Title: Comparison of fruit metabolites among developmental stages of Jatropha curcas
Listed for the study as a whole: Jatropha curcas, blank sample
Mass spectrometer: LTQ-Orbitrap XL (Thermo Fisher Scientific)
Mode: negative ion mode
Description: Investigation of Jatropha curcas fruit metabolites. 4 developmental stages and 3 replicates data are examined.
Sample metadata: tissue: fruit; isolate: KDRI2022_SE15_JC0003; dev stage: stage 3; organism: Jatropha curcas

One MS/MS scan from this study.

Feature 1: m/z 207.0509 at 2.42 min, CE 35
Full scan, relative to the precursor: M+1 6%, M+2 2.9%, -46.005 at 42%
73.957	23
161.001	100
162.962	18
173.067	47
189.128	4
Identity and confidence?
Best ion formula, uncertain: C7H11O7-. This ion alone may not settle the call. Much of the strong signal is not assigned to this ion.
